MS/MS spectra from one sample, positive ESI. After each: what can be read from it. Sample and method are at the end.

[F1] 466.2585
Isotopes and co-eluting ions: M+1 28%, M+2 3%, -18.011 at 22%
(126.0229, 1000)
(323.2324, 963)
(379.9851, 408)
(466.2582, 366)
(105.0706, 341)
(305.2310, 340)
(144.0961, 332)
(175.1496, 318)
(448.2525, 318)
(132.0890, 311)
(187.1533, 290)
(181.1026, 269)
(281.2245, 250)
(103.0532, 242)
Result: Composition C25H40NO5S+; not identified further. A better scan would help confirm this. Retention 6.0 min. Energy setting: 15.

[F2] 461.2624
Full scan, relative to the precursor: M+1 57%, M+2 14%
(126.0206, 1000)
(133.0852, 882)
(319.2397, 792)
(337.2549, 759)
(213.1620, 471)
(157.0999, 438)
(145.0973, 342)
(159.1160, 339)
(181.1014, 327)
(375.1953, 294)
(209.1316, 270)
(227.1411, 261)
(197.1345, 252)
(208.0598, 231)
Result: No formula scored well. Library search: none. Retention 6.0 min. Energy setting: 15.

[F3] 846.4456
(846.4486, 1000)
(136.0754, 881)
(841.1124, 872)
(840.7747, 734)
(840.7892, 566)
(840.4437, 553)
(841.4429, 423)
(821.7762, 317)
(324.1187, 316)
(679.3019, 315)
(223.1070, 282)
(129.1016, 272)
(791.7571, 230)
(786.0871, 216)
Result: No formula scored well. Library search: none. The spectrum may be mixed. Retention 6.1 min. Energy setting: 15.

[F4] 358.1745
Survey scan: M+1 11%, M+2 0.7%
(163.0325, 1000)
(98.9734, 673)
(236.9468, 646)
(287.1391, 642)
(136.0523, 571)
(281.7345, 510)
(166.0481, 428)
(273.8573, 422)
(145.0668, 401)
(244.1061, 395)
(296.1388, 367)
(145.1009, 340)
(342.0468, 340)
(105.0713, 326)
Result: No formula scored well. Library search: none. Retention 6.2 min. Energy setting: 15.

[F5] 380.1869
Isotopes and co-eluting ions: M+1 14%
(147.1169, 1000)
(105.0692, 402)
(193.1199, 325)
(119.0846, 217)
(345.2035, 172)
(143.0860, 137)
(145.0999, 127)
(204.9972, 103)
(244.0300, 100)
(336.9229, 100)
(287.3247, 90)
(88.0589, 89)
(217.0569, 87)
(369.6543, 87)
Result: No formula scored well. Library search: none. Retention 6.3 min. Energy setting: 15.

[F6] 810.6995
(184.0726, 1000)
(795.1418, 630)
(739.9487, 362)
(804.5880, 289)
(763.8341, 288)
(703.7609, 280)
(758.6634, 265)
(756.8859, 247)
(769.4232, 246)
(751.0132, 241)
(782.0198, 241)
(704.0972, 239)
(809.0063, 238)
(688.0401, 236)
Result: No formula scored well. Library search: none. The spectrum may be mixed. Retention 6.3 min. Energy setting: 15.

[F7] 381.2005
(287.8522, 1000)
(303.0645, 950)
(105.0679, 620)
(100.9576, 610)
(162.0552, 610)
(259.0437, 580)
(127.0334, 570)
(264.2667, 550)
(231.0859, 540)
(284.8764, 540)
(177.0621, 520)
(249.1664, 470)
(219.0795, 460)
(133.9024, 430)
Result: No formula scored well. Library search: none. The spectrum may be mixed. Retention 6.3 min. Energy setting: 15.

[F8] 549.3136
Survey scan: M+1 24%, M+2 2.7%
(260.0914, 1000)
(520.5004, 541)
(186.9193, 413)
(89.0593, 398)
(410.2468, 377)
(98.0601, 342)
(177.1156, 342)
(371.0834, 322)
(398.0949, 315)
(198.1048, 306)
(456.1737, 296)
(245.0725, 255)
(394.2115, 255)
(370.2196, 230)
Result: No formula scored well. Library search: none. Retention 6.3 min. Energy setting: 15.

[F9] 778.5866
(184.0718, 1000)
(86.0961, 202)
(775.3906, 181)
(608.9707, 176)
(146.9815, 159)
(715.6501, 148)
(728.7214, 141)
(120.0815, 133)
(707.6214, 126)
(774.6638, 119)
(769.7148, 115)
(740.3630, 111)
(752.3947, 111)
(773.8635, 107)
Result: No formula scored well. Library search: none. The spectrum may be mixed. Retention 6.3 min. Energy setting: 15.

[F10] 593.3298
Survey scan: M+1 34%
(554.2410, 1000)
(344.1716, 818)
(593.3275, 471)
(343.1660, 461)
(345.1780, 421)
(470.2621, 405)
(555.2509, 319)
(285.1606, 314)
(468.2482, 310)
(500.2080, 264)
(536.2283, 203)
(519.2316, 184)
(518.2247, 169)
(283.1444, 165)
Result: Likely formula C33H44N4O6 ([M+H]+, ion C33H45N4O6+). Retention 6.4 min. Energy setting: 15.

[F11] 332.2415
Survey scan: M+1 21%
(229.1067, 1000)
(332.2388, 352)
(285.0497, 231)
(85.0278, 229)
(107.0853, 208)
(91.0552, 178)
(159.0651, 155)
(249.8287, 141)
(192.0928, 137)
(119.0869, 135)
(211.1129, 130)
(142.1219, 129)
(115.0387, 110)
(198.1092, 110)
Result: Ion formula probably C17H34NO5+. This spectrum alone may not be enough to confirm it. Much of the strong signal is not assigned to this ion. Retention 6.5 min. Energy setting: 15.

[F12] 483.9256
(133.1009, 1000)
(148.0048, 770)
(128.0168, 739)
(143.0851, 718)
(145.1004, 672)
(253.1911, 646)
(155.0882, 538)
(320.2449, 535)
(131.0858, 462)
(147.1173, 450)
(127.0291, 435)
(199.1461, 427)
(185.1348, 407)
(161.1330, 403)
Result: No formula scored well. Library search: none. The spectrum may be mixed. Retention 6.5 min. Energy setting: 15.

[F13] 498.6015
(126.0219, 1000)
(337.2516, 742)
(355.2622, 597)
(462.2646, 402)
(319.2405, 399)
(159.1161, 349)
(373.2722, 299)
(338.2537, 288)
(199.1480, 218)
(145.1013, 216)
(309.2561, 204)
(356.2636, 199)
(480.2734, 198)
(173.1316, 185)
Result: No formula scored well. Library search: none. The spectrum may be mixed. Retention 6.5 min. Energy setting: 15.

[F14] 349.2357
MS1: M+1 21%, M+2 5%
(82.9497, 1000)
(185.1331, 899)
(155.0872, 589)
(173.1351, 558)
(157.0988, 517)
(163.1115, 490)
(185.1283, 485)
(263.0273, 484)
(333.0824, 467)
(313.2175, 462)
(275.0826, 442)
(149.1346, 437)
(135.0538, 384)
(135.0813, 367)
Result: Ion formula probably C21H33O4+. Much of the strong signal is not assigned to this ion. Retention 6.6 min. Energy setting: 15.

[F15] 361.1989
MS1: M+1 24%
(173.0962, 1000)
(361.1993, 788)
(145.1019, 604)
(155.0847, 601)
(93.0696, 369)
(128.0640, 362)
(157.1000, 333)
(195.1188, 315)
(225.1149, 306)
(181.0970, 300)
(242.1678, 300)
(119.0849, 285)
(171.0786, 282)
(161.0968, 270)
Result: No formula scored well. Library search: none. Retention 6.7 min. Energy setting: 15.

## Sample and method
MS platform: Waters SYNAPT G2-S
